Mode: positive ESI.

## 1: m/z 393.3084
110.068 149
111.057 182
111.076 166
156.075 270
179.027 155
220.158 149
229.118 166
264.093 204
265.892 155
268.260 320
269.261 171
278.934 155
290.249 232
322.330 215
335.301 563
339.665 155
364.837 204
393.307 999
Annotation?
Ion formula probably C21H42N2NaO3+. A better scan would help confirm this. Observed at 5.2 min.

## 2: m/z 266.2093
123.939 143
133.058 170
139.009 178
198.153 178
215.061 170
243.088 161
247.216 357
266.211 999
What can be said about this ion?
The ion is C14H29NNaO2+. Another ion of the same compound would help confirm this. Much of the strong signal is not assigned to this ion. Observed at 5.3 min.

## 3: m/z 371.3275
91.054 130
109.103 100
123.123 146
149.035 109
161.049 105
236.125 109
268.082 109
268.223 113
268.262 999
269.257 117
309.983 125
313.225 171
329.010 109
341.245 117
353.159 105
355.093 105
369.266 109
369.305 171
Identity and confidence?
The ion is C21H43N2O3+. A better scan would help confirm this. Much of the strong signal is not assigned to this ion. Observed at 5.4 min.

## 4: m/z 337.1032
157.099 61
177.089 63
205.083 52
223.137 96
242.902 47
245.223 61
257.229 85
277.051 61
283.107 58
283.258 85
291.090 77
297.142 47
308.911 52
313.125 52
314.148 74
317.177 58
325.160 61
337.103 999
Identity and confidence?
Ion formula probably C18H18NaO5+. Another ion of the same compound would help confirm this. Observed at 5.4 min.

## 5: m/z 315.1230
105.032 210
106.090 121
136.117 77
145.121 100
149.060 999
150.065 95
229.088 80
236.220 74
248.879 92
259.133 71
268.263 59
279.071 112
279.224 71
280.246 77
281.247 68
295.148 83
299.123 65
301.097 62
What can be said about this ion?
[M+H]+ of C18H18O5; best candidate, uncertain: Diethylene glycol dibenzoate, O=C(OCCOCCOC(=O)c1ccccc1)c1ccccc1. (p = 0.70). Observed at 5.4 min.
Ranked candidates for C18H18O5 [M+H]+: 0.70 Diethylene glycol dibenzoate, O=C(OCCOCCOC(=O)c1ccccc1)c1ccccc1 | 0.30 none of these
Peaks: 259.133 = C16H19O3+ loss of C2O2 | 229.088 = C14H13O3+ loss of C4H6O2 | 149.060 = C9H9O2+ | 105.032 = C7H5O+

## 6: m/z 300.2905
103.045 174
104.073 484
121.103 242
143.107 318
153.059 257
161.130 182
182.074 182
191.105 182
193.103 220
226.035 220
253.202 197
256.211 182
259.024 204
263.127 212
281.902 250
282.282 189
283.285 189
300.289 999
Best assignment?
C18H38NO2+; most likely C18H37NO2 as [M+H]+. No structure assigned. Much of the strong signal is not assigned to this ion. Observed at 5.5 min.

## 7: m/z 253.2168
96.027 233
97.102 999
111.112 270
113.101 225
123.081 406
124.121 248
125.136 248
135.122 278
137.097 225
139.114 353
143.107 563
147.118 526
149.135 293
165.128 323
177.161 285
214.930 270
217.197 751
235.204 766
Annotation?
Ion formula probably C16H29O2+. Much of the strong signal is not assigned to this ion. Observed at 5.6 min.

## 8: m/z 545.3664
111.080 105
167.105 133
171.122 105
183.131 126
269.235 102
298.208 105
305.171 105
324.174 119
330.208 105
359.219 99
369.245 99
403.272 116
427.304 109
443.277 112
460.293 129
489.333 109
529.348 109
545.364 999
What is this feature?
Ion formula probably C27H54NaO9+. Another ion of the same compound would help confirm this. Observed at 5.7 min.

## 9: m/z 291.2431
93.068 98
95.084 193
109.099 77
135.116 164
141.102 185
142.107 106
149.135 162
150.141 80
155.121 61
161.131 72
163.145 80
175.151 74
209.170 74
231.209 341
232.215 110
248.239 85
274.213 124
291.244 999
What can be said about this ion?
C18H31N2O+; most likely C18H30N2O as [M+H]+. No structure assigned. A better scan would help confirm this. (p = 0.74). Observed at 5.7 min.
Peaks: 291.244 = precursor | 248.239 = C17H30N+ loss of HNCO | 231.209 = C17H27+ loss of CH4N2O | 161.131 = C12H17+ | 141.102 = C7H13N2O+ | 135.116 = C10H15+ | 109.099 = C8H13+ | 95.084 = C7H11+ | 93.068 = C7H9+

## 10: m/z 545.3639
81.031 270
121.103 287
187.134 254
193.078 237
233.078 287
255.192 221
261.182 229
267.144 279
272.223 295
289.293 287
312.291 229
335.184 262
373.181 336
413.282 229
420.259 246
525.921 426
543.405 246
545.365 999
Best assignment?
Ion formula probably C27H54NaO9+. Another ion of the same compound would help confirm this. Much of the strong signal is not assigned to this ion. Observed at 5.7 min.

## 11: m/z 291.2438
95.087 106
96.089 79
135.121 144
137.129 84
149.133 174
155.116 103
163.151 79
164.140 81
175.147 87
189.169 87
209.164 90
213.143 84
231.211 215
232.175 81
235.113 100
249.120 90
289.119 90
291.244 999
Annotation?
The ion is C18H31N2O+. A better scan would help confirm this. Observed at 5.7 min.

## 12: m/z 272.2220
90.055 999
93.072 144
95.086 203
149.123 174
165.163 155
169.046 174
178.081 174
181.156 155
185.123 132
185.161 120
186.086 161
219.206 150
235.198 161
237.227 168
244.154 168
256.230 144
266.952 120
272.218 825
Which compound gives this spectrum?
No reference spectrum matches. Tentative formulas, best first: C15H30NO3+, score 0.22. Fragments with one fitting formula: 95.086 C7H11+, 90.055 C3H8NO2+. Observed at 5.7 min.

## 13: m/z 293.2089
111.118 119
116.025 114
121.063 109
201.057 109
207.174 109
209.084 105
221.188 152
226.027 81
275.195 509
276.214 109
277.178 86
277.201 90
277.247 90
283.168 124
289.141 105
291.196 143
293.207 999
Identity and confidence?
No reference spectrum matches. Tentative formulas, best first: C16H30NaO3+, score 0.13. Fragments with one fitting formula: 111.118 C8H15+. Observed at 5.8 min.

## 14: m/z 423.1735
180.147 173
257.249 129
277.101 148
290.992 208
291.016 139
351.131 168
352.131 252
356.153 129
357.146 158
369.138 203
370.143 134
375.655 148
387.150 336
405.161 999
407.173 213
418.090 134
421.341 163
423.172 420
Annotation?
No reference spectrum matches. Formula: undetermined. Losses from the precursor: H2O to 405.161, 2 H2O to 387.150. Observed at 5.9 min.

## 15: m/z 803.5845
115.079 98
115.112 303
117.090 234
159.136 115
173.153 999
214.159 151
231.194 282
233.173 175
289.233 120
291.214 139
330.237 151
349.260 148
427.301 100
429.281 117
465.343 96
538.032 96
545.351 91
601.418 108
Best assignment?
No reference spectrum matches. Formula: undetermined. Observed at 6.1 min.

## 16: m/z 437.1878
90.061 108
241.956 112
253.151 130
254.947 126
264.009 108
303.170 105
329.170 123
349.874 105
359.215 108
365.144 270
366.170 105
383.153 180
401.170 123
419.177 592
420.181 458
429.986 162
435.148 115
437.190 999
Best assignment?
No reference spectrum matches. Tentative formulas, best first: C18H34N2O6PS+, score 0.10. Losses from the precursor: H2O to 419.177, 2 H2O to 401.170. Observed at 6.2 min.

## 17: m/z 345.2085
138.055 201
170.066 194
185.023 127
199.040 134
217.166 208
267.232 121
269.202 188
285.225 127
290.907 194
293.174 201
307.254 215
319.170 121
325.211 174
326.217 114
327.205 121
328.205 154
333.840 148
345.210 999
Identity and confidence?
Ion formula probably C21H29O4+. A better scan would help confirm this. Much of the strong signal is not assigned to this ion. Observed at 6.2 min.

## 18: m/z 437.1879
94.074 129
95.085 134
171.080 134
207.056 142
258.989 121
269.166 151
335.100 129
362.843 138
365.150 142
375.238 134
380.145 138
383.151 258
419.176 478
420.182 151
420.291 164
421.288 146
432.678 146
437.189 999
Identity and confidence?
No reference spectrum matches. Formula: undetermined. Losses from the precursor: H2O to 419.176. Observed at 6.2 min.

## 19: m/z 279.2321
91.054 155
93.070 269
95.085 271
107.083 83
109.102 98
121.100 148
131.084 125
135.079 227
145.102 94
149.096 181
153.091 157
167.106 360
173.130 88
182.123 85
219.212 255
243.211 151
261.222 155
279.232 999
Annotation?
A weak lead: FA 18:3, C18H30O2, [M+H]+. (p = 0.63). Observed at 6.3 min.
Peaks: 279.232 = precursor | 261.222 = C18H29O+ loss of H2O | 243.211 = C18H27+ loss of 2 H2O | 219.212 = C16H27+ loss of C2H4O2 | 167.106 = C10H15O2+ | 153.091 = C9H13O2+ | 149.096 = C10H13O+ | 145.102 = C11H13+ | 135.079 = C9H11O+ | 131.084 = C10H11+ | 121.100 = C9H13+ | 109.102 = C8H13+ | 95.085 = C7H11+ | 93.070 = C7H9+ | 91.054 = C7H7+

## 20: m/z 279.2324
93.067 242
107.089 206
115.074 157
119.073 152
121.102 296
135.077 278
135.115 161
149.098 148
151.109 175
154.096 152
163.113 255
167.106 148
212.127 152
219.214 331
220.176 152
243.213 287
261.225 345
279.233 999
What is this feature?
Ion formula probably C18H31O2+. Observed at 6.3 min.

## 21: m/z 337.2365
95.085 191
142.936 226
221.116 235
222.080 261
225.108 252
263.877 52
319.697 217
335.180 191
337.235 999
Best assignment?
The ion is C18H34NaO4+. Another ion of the same compound would help confirm this. Observed at 6.4 min.

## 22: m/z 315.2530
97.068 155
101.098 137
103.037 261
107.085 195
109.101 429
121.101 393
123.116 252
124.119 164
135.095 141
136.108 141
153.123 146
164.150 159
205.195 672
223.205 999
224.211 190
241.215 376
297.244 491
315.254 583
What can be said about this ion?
A weak lead: MG 15:1, C18H34O4, [M+H]+. (p = 0.57). Observed at 6.4 min.
Peaks: 315.254 = precursor | 297.244 = C18H33O3+ loss of H2O | 241.215 = C15H29O2+ loss of C3H6O2 | 223.205 = C15H27O+ loss of C3H8O3 | 205.195 = C15H25+ | 123.116 = C9H15+ | 121.101 = C9H13+ | 109.101 = C8H13+ | 107.085 = C8H11+ | 103.037 = C4H7O3+

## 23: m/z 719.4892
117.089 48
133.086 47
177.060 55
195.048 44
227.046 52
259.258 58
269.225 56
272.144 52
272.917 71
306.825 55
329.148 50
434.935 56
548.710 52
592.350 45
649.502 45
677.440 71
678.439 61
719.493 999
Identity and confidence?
The ion is C36H72NaO12+. Another ion of the same compound would help confirm this. Observed at 6.5 min.

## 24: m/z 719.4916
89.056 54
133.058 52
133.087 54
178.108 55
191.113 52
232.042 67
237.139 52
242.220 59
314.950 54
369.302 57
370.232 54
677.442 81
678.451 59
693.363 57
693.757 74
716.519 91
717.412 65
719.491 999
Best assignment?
Ion formula probably C36H72NaO12+. Another ion of the same compound would help confirm this. Observed at 6.6 min.

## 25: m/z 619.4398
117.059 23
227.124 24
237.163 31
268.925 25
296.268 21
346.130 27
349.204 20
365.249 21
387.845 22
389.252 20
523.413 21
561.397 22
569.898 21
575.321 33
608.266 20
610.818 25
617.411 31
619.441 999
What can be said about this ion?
Ion formula probably C31H64NaO10+. Another ion of the same compound would help confirm this. Observed at 6.6 min.

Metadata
Sample origin: Homo sapiens
Mass spectrometer: maXis
Run details: time: Week 7; clinical group: healthy; method: reverse phase C18, positive ESI, Maxis Impact II; material: skin swab, upper back
Data set: Lululemon clothes study
